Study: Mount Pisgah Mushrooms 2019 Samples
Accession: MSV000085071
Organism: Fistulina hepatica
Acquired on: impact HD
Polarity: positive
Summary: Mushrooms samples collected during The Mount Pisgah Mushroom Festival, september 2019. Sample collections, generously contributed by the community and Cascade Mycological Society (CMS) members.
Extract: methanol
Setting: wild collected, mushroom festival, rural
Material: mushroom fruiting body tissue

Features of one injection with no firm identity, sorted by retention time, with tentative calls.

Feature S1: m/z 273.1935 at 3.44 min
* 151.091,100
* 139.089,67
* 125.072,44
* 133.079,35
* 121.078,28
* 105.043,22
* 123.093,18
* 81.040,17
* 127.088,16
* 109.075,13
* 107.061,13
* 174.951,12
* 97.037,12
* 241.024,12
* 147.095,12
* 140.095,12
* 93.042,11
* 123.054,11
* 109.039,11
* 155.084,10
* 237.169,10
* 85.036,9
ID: Small ions: 109.039 C5H5N2O+, 107.061 C6H7N2+.

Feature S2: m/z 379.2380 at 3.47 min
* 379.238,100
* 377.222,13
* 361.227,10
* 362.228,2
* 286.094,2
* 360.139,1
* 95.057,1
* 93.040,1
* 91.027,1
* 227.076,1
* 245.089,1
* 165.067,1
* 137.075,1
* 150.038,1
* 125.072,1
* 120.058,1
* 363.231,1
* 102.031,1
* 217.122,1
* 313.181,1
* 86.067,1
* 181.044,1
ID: Neutral losses: H2O to 361.227. Candidate ion formulas, none certain: C24H31N2O2+ (36% of fragment height). Top candidate: [M+H]+ of C24H30N2O2. Under C24H31N2O2+: peaks explained: 361.227 C24H29N2O+, 217.122 C14H17O2+, 125.072 C6H9N2O+.

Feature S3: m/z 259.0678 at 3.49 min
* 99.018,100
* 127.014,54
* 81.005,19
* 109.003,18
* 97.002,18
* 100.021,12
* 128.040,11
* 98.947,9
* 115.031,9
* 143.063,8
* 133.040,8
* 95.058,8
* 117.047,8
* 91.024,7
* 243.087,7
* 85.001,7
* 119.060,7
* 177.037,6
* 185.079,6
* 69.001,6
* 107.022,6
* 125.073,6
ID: Small ions: 119.060 C7H7N2+.

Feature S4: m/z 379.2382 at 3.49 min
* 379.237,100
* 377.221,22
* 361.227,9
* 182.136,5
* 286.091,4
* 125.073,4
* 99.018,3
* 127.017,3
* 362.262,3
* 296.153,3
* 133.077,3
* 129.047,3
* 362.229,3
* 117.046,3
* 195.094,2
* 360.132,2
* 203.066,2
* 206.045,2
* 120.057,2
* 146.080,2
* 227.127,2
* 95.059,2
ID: Neutral losses: H2O to 361.227.

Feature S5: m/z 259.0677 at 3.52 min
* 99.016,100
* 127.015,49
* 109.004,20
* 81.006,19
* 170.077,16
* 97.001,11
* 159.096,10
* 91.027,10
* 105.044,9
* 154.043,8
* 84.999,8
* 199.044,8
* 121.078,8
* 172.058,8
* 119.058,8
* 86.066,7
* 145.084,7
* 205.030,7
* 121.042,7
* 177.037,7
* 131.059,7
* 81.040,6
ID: Small ions: 105.044 C6H5N2+.

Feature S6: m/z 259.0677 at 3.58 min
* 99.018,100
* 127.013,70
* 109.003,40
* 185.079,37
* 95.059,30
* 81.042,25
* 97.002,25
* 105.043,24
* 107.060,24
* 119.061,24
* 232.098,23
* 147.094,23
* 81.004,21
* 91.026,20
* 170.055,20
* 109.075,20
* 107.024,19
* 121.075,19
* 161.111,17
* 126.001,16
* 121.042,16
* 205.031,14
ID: Small ions: 121.075 C7H9N2+, 119.061 C7H7N2+, 107.060 C6H7N2+.

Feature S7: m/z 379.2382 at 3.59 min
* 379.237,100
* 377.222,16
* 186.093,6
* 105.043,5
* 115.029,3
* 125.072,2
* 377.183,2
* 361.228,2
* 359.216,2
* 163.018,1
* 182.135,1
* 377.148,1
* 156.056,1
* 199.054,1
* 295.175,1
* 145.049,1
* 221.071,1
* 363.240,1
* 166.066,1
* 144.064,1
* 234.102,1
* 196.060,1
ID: Neutral losses: H2O to 361.228.

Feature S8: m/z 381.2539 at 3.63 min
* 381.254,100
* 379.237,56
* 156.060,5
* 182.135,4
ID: Ion formula probably C24H33N2O2+.
